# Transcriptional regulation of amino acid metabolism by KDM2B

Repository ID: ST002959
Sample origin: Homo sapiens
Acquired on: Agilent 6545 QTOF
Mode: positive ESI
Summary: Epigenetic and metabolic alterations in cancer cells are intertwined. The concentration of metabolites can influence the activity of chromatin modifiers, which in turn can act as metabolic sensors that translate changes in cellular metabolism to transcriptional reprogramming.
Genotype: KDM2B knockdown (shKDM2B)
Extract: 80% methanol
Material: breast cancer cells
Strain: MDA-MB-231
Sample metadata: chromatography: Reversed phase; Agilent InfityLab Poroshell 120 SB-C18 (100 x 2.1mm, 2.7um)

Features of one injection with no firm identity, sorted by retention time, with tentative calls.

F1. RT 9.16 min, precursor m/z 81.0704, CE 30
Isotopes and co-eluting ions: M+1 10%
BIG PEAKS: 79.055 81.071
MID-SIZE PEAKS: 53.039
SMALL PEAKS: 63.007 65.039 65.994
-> Precursor loses C2H4 to 53.039. Small ions: 79.055 C6H7+.

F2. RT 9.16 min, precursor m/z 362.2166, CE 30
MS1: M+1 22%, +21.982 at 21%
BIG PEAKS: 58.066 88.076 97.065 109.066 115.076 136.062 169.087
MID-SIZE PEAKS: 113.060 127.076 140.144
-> Tentative composition C17H32NO7+. (p = 0.70).
Ranked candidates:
- CC(C)(C)OC(=O)N1C(C2OC(C)(C)OC2C(O)CO)COC1(C)C as [M+H]+, p=0.18
- Monic acid A, CC(=CC(=O)O)CC1OCC(CC2OC2C(C)C(C)O)C(O)C1O as [M+NH4]+, p=0.06
- [6-oxo-6-(2-prop-2-enoyloxyethoxy)hexyl] 6-hydroxyhexanoate, C=CC(=O)OCCOC(=O)CCCCCOC(=O)CCCCCO as [M+NH4]+, p=0.05
- other, p=0.71

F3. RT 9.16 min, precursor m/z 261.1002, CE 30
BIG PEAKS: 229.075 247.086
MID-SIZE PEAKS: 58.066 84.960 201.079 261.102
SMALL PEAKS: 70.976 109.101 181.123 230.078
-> Precursor loses CH4O to 229.075. Small ions: 109.101 C8H13+.

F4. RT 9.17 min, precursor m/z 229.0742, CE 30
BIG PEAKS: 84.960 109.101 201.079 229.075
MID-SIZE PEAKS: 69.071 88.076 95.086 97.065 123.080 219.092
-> Small ions: 109.101 C8H13+, 97.065 C6H9O+, 95.086 C7H11+, 88.076 C4H10NO+, 69.071 C5H9+.

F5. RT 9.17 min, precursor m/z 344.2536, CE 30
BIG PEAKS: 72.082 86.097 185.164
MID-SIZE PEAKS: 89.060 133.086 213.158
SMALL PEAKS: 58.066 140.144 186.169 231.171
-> The ion is C17H34N3O4+. Class: Polypeptides. (p = 1.00)

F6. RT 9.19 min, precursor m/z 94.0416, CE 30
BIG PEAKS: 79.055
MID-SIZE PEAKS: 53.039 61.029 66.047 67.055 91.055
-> Precursor loses CO to 66.047.

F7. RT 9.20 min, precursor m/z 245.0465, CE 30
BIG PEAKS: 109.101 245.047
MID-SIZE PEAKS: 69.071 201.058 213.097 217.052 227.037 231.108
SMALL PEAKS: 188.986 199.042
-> Precursor loses H2O to 227.037. Small ions: 109.101 C8H13+, 69.071 C5H9+. Ranked ion formulas (unconfirmed): C10H13O5S+ (score 0.53, explains 47%). If right, neutral C10H12O5S, [M+H]+.

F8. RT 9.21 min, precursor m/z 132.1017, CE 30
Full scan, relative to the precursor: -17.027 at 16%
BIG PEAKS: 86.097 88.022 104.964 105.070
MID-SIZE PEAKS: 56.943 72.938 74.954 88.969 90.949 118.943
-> Precursor loses CH2O2 to 86.097. The ion is C6H14NO2+. Much of the strong signal is not assigned to this ion.

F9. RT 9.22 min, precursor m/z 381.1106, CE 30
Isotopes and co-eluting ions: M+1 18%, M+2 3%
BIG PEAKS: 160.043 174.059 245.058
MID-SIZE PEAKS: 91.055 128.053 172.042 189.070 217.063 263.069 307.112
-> Precursor loses C2H2O3 to 307.112. Ion C17H21N2O6S+, likely [M+H]+ of C17H20N2O6S; structure open. (p = 0.84).
Ranked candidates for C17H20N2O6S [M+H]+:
- CC1(C)SC(C(NC(=O)Cc2ccccc2)C(=O)O)N(C=O)C1C(=O)O, p=0.43
- other, p=0.57

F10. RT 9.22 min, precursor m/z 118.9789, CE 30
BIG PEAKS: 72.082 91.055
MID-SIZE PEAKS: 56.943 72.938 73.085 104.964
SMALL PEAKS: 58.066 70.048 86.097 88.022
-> Likely inorganic or metal-containing ion. This scan alone may not settle the call. (p = 0.78)

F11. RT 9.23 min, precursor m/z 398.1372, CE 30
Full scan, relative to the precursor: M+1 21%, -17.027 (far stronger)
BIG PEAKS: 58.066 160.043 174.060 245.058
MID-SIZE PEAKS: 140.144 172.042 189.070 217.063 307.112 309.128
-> Tentative composition C17H24N3O6S+. Another ion of the same compound would help confirm this. (p = 0.83)

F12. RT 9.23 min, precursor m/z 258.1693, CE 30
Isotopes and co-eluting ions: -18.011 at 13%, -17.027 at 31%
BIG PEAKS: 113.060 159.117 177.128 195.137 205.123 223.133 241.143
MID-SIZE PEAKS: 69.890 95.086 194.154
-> Precursor loses NH3 to 241.143, H2O + NH3 to 223.133, CH2O2 + H2O to 194.154. Main product ions: 223.133 C13H19O3+, 177.128 C12H17O+, 159.117 C12H15+, 113.060 C6H9O2+. Ion C13H24NO4+, likely [M+NH4]+ of C13H20O4; structure open. (p = 0.78)

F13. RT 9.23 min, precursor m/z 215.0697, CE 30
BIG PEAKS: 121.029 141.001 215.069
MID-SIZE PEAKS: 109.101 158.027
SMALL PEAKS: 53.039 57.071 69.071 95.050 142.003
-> Small ions: 69.071 C5H9+.

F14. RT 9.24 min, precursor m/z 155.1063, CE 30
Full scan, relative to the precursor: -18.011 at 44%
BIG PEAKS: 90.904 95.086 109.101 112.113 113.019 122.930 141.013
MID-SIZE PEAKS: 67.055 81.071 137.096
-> Precursor loses H2O to 137.096, CH2O2 to 109.101, C2H4O2 to 95.086. Fragment formulas: 109.101 C8H13+, 95.086 C7H11+, 67.055 C5H7+. Ion C9H15O2+, likely [M+H]+ of C9H14O2; structure open. Much of the strong signal is not assigned to this ion.

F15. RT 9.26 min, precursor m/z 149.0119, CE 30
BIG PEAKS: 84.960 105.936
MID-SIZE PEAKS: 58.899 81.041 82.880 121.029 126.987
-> Likely inorganic or metal-containing ion. (p = 0.65)

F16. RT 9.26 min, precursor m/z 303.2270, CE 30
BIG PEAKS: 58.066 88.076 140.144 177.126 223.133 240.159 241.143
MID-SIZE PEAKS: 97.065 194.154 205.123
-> Tentative composition C15H31N2O4+. Another ion of the same compound would help confirm this.

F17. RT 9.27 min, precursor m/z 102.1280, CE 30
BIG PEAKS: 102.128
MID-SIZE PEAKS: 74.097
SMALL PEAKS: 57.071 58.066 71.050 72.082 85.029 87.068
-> Precursor loses C2H4 to 74.097. Small ions: 74.097 C4H12N+.

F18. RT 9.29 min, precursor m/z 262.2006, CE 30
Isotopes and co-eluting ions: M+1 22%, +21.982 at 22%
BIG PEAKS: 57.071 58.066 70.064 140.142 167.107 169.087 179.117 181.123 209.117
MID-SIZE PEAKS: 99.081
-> Tentative composition C13H28NO4+.

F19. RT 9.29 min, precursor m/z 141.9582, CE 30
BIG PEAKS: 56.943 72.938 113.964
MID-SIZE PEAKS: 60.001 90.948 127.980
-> Likely inorganic or metal-containing ion. (p = 0.80)

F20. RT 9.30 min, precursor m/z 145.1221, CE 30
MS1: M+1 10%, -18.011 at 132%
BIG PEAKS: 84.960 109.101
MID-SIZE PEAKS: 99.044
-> Precursor loses 2 H2O to 109.101. Ion C8H17O2+, likely [M+H]+ of C8H16O2; structure open. (p = 0.73)

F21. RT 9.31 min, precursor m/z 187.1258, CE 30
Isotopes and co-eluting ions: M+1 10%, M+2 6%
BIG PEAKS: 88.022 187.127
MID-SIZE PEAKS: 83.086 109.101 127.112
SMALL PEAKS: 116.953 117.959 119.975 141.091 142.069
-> Tentatively 3-cyclohexyl-1,1-dimethylthiourea, CN(C)C(=S)NC1CCCCC1 (C9H18N2S, [M+H]+). (p = 0.60).
Ranked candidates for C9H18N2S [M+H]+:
- 3-cyclohexyl-1,1-dimethylthiourea, CN(C)C(=S)NC1CCCCC1, p=0.60
- other, p=0.40

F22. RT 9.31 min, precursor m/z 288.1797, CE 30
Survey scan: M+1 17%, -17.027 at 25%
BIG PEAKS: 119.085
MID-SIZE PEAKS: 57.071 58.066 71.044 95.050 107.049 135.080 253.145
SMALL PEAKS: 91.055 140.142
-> Assigned ions: 135.080 C9H11O+, 119.085 C9H11+. Ion C14H26NO5+, likely [M+NH4]+ of C14H22O5; structure open. (p = 0.71)

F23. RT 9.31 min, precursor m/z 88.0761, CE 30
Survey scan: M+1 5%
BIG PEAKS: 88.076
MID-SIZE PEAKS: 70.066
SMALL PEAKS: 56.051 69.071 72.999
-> Precursor loses H2O to 70.066. Fragments: 70.066 C4H8N+, 56.051 C3H6N+. The ion is C4H10NO+. (p = 0.92).
Ranked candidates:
- Diethanolamine, OCCNCCO as [M+H-H2O]+, p=0.28
- 1,2-dimethylaziridin-2-ol, CN1CC1(C)O as [M+H]+, p=0.05
- 2-(1-Aziridinyl)ethanol, OCCN1CC1 as [M+H]+, p=0.04
- other, p=0.63

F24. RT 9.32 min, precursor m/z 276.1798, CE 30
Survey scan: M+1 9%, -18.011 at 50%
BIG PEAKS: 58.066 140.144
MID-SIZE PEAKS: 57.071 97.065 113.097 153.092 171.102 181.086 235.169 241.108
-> Tentative composition C13H26NO5+. This scan alone may not settle the call. (p = 0.78)

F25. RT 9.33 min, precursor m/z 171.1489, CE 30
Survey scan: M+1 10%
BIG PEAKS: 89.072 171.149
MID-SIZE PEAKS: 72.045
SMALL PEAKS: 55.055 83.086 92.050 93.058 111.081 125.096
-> Fragments: 89.072 C3H9N2O+, 83.086 C6H11+, 72.045 C3H6NO+. Tentatively 3-Cyclohexyl-1,1-dimethylurea, CN(C)C(=O)NC1CCCCC1 (C9H18N2O, [M+H]+). (p = 0.66).
Ranked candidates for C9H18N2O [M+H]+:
- 3-Cyclohexyl-1,1-dimethylurea, CN(C)C(=O)NC1CCCCC1, p=0.66
- other, p=0.34

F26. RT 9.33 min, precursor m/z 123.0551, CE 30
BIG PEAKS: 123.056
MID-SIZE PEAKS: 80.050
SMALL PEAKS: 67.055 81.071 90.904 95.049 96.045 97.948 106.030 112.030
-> Precursor loses NH3 to 106.030, HCN to 96.045, HNCO to 80.050. [M+H]+ of C6H6N2O; a weak lead is Nicotinamide, NC(=O)c1cccnc1 or something close to it. Class: Pyridines and derivatives. (p = 0.65).
Ranked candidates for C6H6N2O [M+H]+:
- Nicotinamide, NC(=O)c1cccnc1, p=0.40
- other, p=0.60

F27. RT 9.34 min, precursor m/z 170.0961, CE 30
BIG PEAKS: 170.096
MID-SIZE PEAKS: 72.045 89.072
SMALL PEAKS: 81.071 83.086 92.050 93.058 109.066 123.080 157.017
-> Fragments: 92.050 C6H6N+, 81.071 C6H9+. The ion is C12H12N+.

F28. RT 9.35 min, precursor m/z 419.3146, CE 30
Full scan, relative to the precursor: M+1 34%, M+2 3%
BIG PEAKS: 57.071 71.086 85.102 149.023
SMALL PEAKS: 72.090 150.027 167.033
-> Small ions: 85.102 C6H13+, 71.086 C5H11+.

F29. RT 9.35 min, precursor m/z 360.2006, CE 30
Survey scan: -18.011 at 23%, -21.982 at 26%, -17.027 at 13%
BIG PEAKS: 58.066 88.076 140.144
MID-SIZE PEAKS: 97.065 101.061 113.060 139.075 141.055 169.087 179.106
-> Tentative composition C17H30NO7+. (p = 0.79)

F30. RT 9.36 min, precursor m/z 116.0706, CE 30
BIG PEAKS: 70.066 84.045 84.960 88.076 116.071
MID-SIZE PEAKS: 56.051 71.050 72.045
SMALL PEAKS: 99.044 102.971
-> Precursor loses CO to 88.076, CH4O to 84.045, CH2O2 to 70.066, C2H4O2 to 56.051. Ion C5H10NO2+, likely [M+H]+ of C5H9NO2; structure open. This scan alone may not settle the call. (p = 0.84)

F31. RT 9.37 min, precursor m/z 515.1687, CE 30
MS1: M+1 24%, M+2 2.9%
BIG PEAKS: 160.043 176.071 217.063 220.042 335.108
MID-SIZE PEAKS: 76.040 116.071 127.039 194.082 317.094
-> Precursor loses C6H12O6 to 335.108. Small ions: 127.039 C6H7O3+, 116.071 C5H10NO2+, 76.040 C2H6NO2+.

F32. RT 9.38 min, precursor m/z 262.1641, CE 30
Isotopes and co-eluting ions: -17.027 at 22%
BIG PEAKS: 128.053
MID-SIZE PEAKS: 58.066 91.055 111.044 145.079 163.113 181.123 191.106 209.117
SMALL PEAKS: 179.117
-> Peaks explained: 181.123 C11H17O2+, 163.113 C11H15O+, 91.055 C7H7+, 58.066 C3H8N+. Tentative composition C12H24NO5+. Much of the strong signal is not assigned to this ion.

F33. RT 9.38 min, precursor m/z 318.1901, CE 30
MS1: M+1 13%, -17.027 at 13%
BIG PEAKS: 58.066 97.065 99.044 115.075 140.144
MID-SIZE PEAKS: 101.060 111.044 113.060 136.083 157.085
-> Tentative composition C15H28NO6+. (p = 0.59)

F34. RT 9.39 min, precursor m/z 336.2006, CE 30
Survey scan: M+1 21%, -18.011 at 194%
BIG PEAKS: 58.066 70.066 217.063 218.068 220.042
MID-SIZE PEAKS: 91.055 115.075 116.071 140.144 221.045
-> The ion is C15H30NO7+. This scan alone may not settle the call. (p = 0.92)
